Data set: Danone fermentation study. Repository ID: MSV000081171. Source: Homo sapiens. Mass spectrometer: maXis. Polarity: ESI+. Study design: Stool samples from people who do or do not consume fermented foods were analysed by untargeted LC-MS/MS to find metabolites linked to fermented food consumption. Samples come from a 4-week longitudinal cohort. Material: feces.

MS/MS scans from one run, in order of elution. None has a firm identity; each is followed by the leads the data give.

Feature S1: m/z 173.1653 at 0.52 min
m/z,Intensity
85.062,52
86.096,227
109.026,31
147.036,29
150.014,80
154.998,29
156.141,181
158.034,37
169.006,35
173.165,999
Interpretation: C9H21N2O+; most likely C9H20N2O as [M+H]+. No structure assigned.

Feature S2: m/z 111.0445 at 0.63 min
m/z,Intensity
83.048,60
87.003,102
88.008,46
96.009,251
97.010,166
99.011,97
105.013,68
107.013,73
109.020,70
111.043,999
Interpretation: Ion formula probably C6H7O2+. This scan alone may not settle the call.

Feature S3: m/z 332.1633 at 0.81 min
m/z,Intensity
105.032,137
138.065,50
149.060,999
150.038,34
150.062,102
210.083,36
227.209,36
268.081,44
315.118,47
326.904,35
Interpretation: Ion formula probably C16H27ClNO4+. This spectrum alone may not be enough to confirm it.
Chance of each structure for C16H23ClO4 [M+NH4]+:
- 10% O=C(OCCOCCOCCCCCCl)c1ccccc1 (in silico)
- 90% something else
Annotated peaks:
- m/z 149.060 C9H9O2+

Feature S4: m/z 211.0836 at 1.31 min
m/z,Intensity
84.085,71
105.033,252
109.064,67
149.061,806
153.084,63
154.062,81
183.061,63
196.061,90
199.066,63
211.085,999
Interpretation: No annotation.

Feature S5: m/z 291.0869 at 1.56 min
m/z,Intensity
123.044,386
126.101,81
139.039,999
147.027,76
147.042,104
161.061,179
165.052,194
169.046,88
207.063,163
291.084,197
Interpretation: Tentatively epicatechin, Oc1cc(O)c2c(c1)OC(c1ccc(O)c(O)c1)C(O)C2 (C15H14O6, [M+H]+). This scan alone may not settle the call.
Chance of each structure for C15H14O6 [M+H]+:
- 54% epicatechin, Oc1cc(O)c2c(c1)OC(c1ccc(O)c(O)c1)C(O)C2
- 6% 2-(2,3-dihydroxyphenyl)-3,4-dihydro-2H-chromene-3,5,7-triol, Oc1cc(O)c2c(c1)OC(c1cccc(O)c1O)C(O)C2
- 4% 3`,4,4`,5,7-Pentahydroxyflavan, Oc1cc(O)c2c(c1)OC(c1ccc(O)c(O)c1)CC2O
- 36% something else
Annotated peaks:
- m/z 291.084 C15H15O6+ precursor
- m/z 161.061 C10H9O2+
- m/z 139.039 C7H7O3+
- m/z 123.044 C7H7O2+

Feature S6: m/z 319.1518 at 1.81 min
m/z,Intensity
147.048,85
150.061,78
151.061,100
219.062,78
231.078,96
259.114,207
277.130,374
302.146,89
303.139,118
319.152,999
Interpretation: Not annotated.

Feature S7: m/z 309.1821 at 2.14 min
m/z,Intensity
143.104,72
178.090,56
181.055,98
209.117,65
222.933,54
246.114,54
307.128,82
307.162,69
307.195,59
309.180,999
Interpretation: Ion formula probably C16H25N2O4+. This scan alone may not settle the call.

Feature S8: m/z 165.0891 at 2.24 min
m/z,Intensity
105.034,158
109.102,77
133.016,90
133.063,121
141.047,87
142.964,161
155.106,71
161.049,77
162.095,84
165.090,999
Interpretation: Ion formula probably C8H14NaO2+. This scan alone may not settle the call.

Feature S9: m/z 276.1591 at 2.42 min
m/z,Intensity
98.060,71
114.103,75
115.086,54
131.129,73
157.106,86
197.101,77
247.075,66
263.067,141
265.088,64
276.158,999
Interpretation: By mass alone: 131.129 C5H15N4+, 115.086 C5H11N2O+, 114.103 C5H12N3+.

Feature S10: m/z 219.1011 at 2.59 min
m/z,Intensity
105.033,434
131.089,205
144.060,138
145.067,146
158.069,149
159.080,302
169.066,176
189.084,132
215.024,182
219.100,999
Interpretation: Precursor loses C2H4O2 to 159.080.

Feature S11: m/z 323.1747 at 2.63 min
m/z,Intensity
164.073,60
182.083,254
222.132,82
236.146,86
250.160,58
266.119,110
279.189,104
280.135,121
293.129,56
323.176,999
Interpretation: The ion is C20H23N2O2+.

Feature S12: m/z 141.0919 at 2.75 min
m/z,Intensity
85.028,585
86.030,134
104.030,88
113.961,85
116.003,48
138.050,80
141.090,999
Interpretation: C8H13O2+; most likely C8H12O2 as [M+H]+. No structure assigned.
Annotated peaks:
- m/z 141.090 C8H13O2+ precursor
- m/z 85.028 C4H5O2+ (C4H8 lost)

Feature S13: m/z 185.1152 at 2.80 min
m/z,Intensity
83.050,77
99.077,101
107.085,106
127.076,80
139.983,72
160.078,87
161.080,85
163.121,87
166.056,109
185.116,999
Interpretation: Ion formula probably C8H18NaO3+. This scan alone may not settle the call.

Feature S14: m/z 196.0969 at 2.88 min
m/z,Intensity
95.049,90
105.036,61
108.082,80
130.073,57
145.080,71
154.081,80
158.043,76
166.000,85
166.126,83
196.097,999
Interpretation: Ion formula probably C10H14NO3+.

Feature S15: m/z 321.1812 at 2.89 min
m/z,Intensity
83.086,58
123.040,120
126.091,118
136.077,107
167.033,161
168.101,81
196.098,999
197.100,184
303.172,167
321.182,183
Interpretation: Ion formula probably C17H25N2O4+.
Annotated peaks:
- m/z 321.182 C17H25N2O4+ precursor
- m/z 303.172 C17H23N2O3+ (H2O lost)
- m/z 196.098 C10H14NO3+
- m/z 136.077 C8H10NO+
- m/z 126.091 C7H12NO+
- m/z 123.040 C2H7N2O4+
- m/z 83.086 C6H11+
